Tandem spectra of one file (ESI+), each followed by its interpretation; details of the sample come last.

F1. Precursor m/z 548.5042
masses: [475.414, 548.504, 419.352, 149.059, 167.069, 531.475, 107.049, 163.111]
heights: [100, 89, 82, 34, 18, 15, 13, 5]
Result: [M+NH4]+ of C35H62O3; probably Irganox 1076, CCCCCCCCCCCCCCCCCCOC(=O)CCc1cc(C(C)(C)C)c(O)c(C(C)(C)C)c1 or a near isomer. Class: Fatty Acyls. Confidence 0.77. Retention time: 8.2 min.
Chance of each structure for C35H62O3 [M+NH4]+: Irganox 1076, CCCCCCCCCCCCCCCCCCOC(=O)CCc1cc(C(C)(C)C)c(O)c(C(C)(C)C)c1 (77%); octadecyl 3-(2,3-ditert-butyl-4-hydroxyphenyl)propanoate, CCCCCCCCCCCCCCCCCCOC(=O)CCc1ccc(O)c(C(C)(C)C)c1C(C)(C)C (3%); something else (20%)
Peak formulas, by exact mass: 107.049: C7H7O+; 149.059: C9H9O2+; 163.111: C11H15O+; 167.069: C9H11O3+; 419.352: C27H47O3+; 475.414: C31H55O3+; 531.475: C35H63O3+; 548.504: precursor

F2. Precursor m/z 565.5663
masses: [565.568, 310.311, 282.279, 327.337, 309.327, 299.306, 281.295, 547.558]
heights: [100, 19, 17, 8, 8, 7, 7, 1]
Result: [M+H]+ of C36H72N2O2; probably N-[2-(hexadecanoylamino)ethyl]octadecanamide, CCCCCCCCCCCCCCCCCC(=O)NCCNC(=O)CCCCCCCCCCCCCCC or a near isomer. Class: Fatty Acyls. Confidence 0.73. Retention time: 7.7 min.
Chance of each structure for C36H72N2O2 [M+H]+: N-[2-(hexadecanoylamino)ethyl]octadecanamide, CCCCCCCCCCCCCCCCCC(=O)NCCNC(=O)CCCCCCCCCCCCCCC (73%); something else (27%)
Peak formulas, by exact mass: 281.295: C18H37N2+; 282.279: C18H36NO+; 299.306: C18H39N2O+; 309.327: C20H41N2+; 310.311: C20H40NO+; 327.337: C20H43N2O+; 547.558: C36H71N2O+; 565.568: precursor

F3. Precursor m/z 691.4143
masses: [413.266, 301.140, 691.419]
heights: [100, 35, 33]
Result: Tentative composition C40H60NaO8+. A better scan would help confirm this. Confidence 0.85. Retention time: 8.0 min.
Peak formulas, by exact mass: 301.140: C16H22NaO4+; 691.419: precursor

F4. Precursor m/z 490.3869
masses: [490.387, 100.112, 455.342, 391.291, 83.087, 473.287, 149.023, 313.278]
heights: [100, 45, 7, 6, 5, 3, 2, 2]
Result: Likely formula C30H51NO4 ([M+H]+, ion C30H52NO4+). Confidence 0.83. Retention time: 6.0 min.
Peak formulas, by exact mass: 83.087: C6H11+; 100.112: C6H14N+; 149.023: C8H5O3+; 490.387: precursor

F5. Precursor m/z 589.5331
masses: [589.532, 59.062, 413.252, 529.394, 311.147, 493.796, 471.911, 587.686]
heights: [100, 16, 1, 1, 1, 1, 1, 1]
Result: Ion formula C37H69N2O3+; adduct and structure open. Another ion of the same compound would help confirm this. Retention time: 8.2 min.

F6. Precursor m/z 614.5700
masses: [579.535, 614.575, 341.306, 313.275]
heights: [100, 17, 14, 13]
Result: Likely formula C37H72O5 ([M+NH4]+, ion C37H76NO5+). Class: Glycerolipids. Confidence 0.90. Retention time: 8.4 min.
Peak formulas, by exact mass: 313.275: C19H37O3+; 341.306: C21H41O3+; 579.535: C37H71O4+; 614.575: precursor

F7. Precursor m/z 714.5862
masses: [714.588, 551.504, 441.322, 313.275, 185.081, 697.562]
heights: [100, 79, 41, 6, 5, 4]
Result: Likely formula C41H76O8 ([M+NH4]+, ion C41H80NO8+). Class: Glycerolipids. Confidence 0.96. Retention time: 7.0 min.
Peak formulas, by exact mass: 185.081: C9H13O4+; 313.275: C19H37O3+; 441.322: C25H45O6+; 551.504: C35H67O4+; 697.562: C41H77O8+; 714.588: precursor

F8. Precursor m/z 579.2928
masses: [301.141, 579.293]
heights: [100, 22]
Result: Tentative composition C32H44NaO8+. A better scan would help confirm this. Confidence 0.80. Retention time: 8.0 min.

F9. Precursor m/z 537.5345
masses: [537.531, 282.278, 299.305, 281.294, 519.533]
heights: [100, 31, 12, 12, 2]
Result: [M+H]+ of C34H68N2O2; probably N-[2-(hexadecanoylamino)ethyl]hexadecanamide, CCCCCCCCCCCCCCCC(=O)NCCNC(=O)CCCCCCCCCCCCCCC or a near isomer. Class: Fatty Acyls. Confidence 0.73. Retention time: 7.2 min.
Chance of each structure for C34H68N2O2 [M+H]+: N-[2-(hexadecanoylamino)ethyl]hexadecanamide, CCCCCCCCCCCCCCCC(=O)NCCNC(=O)CCCCCCCCCCCCCCC (73%); 2-hexyl-N-[2-(2-hexyldecanoylamino)ethyl]decanamide, CCCCCCCCC(CCCCCC)C(=O)NCCNC(=O)C(CCCCCC)CCCCCCCC (4%); something else (23%)
Peak formulas, by exact mass: 281.294: C18H37N2+; 282.278: C18H36NO+; 299.305: C18H39N2O+; 537.531: precursor

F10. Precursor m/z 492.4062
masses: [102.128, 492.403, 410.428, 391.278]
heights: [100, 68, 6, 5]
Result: Tentative composition C30H54NO4+. Confidence 0.81. Retention time: 7.8 min.

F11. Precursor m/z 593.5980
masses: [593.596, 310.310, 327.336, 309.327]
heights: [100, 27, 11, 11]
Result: [M+H]+ of C38H76N2O2; probably CCCCCCCCCCCCCCCCCC(=O)NCCNC(=O)CCCCCCCCCCCCCCCCC or a near isomer. Class: Fatty Acyls. Confidence 0.75. Retention time: 8.2 min.
Chance of each structure for C38H76N2O2 [M+H]+: CCCCCCCCCCCCCCCCCC(=O)NCCNC(=O)CCCCCCCCCCCCCCCCC (75%); something else (25%)
Peak formulas, by exact mass: 309.327: C20H41N2+; 310.310: C20H40NO+; 327.336: C20H43N2O+; 593.596: precursor

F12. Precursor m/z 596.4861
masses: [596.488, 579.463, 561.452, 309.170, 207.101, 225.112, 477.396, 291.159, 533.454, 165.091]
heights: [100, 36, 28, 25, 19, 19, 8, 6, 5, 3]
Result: Tentative composition C35H66NO6+. Confidence 0.66. Retention time: 6.4 min.
Peak formulas, by exact mass: 165.091: C10H13O2+; 207.101: C12H15O3+; 225.112: C12H17O4+; 291.159: C17H23O4+; 309.170: C17H25O5+; 477.396: C30H53O4+; 533.454: C34H61O4+; 561.452: C35H61O5+; 579.463: C35H63O6+; 596.488: precursor

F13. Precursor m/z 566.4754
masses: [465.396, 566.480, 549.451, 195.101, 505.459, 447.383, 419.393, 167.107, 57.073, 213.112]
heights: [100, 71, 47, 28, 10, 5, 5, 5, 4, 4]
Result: Neutral losses: NH3 to 549.451. Tentative formulas, best first: C34H64NO5+ 0.73; C32H65NNaO5+ 0.08. Top candidate: [M+NH4]+ of C34H60O5. If C34H64NO5+: main product ions: 549.451 C34H61O5+, 505.459 C33H61O3+, 465.396 C29H53O4+, 447.383 C29H51O3+, 213.112 C11H17O4+, 195.101 C11H15O3+, 167.107 C10H15O2+. Retention time: 7.3 min.

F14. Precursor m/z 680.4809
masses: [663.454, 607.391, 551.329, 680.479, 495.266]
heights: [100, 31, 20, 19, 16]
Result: Tentatively Tris(2,4-di-tert-butylphenyl)phosphate, CC(C)(C)c1ccc(OP(=O)(Oc2ccc(C(C)(C)C)cc2C(C)(C)C)Oc2ccc(C(C)(C)C)cc2C(C)(C)C)c(C(C)(C)C)c1 (C42H63O4P, [M+NH4]+). Class: Organic phosphoric acids and derivatives. Confidence 0.58. Retention time: 7.5 min.
Chance of each structure for C42H63O4P [M+NH4]+: Tris(2,4-di-tert-butylphenyl)phosphate, CC(C)(C)c1ccc(OP(=O)(Oc2ccc(C(C)(C)C)cc2C(C)(C)C)Oc2ccc(C(C)(C)C)cc2C(C)(C)C)c(C(C)(C)C)c1 (58%); tris(3,5-ditert-butylphenyl) phosphate, CC(C)(C)c1cc(OP(=O)(Oc2cc(C(C)(C)C)cc(C(C)(C)C)c2)Oc2cc(C(C)(C)C)cc(C(C)(C)C)c2)cc(C(C)(C)C)c1 (4%); something else (38%)
Peak formulas, by exact mass: 495.266: C30H40O4P+; 551.329: C34H48O4P+; 607.391: C38H56O4P+; 663.454: C42H64O4P+; 680.479: precursor

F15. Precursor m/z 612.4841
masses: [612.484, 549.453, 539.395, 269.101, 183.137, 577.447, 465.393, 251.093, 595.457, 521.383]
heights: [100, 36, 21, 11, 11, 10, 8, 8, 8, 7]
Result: Neutral losses: NH3 to 595.457, H2O + NH3 to 577.447. Retention time: 6.5 min.

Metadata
Species: Homo sapiens
Run details: clinical group: diabetic; method: reversed-phase LC-MS positive mode QTOF; material: plasma; neuropathy: absent
Data set: Metabolomics Workbench ST000743 - GNPS - Metabolomics of bariatric weight loss
Accession: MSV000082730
